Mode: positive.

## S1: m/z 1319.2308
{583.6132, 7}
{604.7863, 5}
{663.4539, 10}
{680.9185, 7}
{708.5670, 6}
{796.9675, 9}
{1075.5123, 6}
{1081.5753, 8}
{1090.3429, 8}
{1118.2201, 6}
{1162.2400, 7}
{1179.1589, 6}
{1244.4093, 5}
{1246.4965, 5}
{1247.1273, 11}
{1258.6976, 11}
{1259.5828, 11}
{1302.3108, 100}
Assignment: Tentative composition C90H160NO4+. Another ion of the same compound would help confirm this. Much of the strong signal is not assigned to this ion. tR 4374 s.

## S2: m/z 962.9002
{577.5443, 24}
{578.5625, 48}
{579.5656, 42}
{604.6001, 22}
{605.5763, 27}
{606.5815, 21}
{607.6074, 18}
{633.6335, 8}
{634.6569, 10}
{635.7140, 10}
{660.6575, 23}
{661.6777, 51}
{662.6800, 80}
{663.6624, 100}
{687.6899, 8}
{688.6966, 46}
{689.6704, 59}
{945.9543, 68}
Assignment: Tentative composition C61H118NO6+. The selected precursor is its M+2 isotope peak. tR 4376 s.

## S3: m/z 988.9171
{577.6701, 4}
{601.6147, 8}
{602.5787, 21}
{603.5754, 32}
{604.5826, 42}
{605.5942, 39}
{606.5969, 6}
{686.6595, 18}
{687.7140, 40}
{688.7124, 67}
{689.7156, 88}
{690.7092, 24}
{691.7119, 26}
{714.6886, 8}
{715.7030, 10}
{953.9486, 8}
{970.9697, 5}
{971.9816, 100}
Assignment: Tentative composition C63H120NO6+. The selected precursor is its M+2 isotope peak. tR 4381 s.

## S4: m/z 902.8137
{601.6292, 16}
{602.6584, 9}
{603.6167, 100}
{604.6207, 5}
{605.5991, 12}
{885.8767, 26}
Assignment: Tentative composition C57H108NO6+. tR 4382 s.

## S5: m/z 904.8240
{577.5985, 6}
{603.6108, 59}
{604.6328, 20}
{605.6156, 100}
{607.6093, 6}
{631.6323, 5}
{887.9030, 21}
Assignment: Tentative composition C57H108NO6+. The selected precursor is its M+2 isotope peak. tR 4386 s.

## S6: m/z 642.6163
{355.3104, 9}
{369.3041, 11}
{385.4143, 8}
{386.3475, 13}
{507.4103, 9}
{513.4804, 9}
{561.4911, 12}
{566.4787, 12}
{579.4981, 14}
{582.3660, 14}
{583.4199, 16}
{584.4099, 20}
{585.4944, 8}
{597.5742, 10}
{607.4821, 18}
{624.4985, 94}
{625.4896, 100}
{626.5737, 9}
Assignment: Tentative composition C43H80NO2+. tR 4387 s.

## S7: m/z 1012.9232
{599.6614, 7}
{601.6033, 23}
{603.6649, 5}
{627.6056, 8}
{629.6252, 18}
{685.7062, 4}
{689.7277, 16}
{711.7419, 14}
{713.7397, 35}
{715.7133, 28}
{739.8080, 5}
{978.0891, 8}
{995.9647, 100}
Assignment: Tentative composition C65H122NO6+. tR 4389 s.

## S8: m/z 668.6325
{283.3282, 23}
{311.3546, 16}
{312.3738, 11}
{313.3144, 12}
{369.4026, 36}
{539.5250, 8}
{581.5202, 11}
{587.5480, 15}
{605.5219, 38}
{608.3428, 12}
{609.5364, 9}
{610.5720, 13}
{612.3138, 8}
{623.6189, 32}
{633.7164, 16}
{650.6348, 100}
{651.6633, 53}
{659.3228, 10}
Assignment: Tentative composition C45H82NO2+. A better scan would help confirm this. tR 4391 s.

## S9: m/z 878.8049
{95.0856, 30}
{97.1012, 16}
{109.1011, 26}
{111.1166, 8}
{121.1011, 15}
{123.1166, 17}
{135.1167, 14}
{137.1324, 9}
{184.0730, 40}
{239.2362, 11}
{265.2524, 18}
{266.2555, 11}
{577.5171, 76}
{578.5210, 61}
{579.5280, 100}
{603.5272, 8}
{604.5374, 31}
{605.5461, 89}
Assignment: Low-mass fragments fit 137.1324 C10H17+, 135.1167 C10H15+, 123.1166 C9H15+, 121.1011 C9H13+, 111.1166 C8H15+, 109.1011 C8H13+, 97.1012 C7H13+, 95.0856 C7H11+. tR 4391 s.

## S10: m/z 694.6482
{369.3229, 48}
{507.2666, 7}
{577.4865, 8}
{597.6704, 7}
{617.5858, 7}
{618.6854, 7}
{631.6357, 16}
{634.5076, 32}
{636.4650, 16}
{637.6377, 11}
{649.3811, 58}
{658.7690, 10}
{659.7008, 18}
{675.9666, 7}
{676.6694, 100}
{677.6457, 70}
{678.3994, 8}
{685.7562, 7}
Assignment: Tentative composition C47H84NO2+. A better scan would help confirm this. tR 4396 s.

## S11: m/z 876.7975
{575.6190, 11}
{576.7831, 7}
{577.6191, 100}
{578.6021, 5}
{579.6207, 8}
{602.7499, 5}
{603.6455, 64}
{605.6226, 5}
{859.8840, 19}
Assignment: Ion formula C55H106NO6+; adduct and structure open. A better scan would help confirm this. tR 4400 s.

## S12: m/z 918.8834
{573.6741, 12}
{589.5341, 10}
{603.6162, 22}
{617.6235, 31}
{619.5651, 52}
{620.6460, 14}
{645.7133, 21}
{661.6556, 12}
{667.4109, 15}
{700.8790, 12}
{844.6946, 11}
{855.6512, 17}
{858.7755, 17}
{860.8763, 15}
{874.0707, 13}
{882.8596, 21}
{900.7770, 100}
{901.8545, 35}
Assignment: Tentative composition C59H116NO5+. A better scan would help confirm this. tR 4406 s.

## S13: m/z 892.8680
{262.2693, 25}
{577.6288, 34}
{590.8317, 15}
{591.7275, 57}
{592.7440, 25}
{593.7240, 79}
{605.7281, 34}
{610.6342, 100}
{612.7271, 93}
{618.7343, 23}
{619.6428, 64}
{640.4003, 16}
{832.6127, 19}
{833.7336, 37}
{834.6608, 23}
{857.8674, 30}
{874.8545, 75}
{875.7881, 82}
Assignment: Tentative composition C57H114NO5+. tR 4407 s.

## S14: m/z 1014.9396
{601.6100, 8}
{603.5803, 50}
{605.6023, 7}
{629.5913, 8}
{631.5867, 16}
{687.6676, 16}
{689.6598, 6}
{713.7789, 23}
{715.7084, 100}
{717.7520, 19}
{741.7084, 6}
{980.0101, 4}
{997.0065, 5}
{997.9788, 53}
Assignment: Tentative composition C65H124NO6+. tR 4410 s.

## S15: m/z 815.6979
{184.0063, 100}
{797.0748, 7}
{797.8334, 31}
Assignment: Ion formula C47H96N2O6P+; adduct and structure open. A better scan would help confirm this. tR 4414 s.

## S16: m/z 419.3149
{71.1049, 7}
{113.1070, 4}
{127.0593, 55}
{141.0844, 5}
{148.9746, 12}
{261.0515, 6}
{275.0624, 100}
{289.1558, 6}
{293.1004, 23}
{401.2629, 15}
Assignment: Ion formula C26H43O4+; adduct and structure open. A better scan would help confirm this. Much of the strong signal is not assigned to this ion. tR 4422 s.

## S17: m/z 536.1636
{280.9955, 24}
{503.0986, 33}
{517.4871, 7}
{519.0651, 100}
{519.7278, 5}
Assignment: Likely siloxane background ion. A better scan would help confirm this. tR 4425 s.

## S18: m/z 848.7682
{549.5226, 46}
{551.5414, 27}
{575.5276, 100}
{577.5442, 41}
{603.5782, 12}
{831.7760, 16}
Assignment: Ion formula C53H102NO6+; adduct and structure open. Likely class: Glycerolipids. A better scan would help confirm this. tR 4430 s.
Peak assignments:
  549.5226: C36H69O3+
  551.5414: C36H71O3+
  575.5276: C37H69NO3+•

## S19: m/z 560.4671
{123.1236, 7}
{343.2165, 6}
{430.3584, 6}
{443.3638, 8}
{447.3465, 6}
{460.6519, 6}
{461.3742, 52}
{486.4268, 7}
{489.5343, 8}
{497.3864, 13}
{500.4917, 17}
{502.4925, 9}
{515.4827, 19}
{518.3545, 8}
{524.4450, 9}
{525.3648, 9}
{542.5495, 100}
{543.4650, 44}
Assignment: Ion formula C35H62NO4+; adduct and structure open. A better scan would help confirm this. tR 4438 s.

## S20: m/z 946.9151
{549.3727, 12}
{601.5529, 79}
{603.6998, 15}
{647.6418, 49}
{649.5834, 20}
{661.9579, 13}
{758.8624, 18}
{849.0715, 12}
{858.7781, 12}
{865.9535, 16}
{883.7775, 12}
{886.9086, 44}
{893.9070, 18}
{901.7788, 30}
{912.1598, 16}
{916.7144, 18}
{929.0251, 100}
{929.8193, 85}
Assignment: Tentative composition C61H120NO5+. tR 4439 s.

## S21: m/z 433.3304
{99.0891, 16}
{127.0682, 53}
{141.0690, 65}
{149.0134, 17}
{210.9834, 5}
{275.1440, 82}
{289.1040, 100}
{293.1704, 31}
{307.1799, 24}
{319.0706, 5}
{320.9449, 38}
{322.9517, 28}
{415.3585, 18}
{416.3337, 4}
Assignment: Tentative composition C27H45O4+. Much of the strong signal is not assigned to this ion. tR 4442 s.

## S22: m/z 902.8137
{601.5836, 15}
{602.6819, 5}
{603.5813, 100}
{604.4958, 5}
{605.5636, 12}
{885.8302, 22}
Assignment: Ion formula C57H108NO6+; adduct and structure open. A better scan would help confirm this. tR 4443 s.

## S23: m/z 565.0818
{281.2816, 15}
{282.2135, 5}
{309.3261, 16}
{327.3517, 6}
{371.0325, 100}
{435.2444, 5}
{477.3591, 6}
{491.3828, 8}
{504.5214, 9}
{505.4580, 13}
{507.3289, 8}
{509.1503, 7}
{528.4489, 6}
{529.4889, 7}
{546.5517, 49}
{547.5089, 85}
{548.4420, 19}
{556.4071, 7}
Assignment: Tentative composition C16H27N2O16P2+. A better scan would help confirm this. tR 4445 s.

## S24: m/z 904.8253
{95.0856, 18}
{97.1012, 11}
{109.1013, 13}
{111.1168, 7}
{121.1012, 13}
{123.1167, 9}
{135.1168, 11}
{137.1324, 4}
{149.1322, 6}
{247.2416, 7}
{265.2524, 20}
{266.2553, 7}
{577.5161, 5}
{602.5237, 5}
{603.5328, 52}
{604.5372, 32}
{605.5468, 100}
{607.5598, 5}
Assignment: Tentative composition C57H108NO6+. The selected precursor is its M+2 isotope peak. tR 4448 s.

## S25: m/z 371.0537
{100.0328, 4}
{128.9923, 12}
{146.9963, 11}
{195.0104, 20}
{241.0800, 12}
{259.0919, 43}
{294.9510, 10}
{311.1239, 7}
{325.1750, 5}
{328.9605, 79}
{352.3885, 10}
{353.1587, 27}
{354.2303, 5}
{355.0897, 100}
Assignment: Likely metal adduct ion. A better scan would help confirm this. tR 4450 s.

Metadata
Source: Mus musculus
Mass spectrometer: LTQ Orbitrap Velos Pro
This injection: material: lung; time: 2 days; method: lipidomics LC-MS/MS positive mode, LTQ Orbitrap Velos Pro
Project: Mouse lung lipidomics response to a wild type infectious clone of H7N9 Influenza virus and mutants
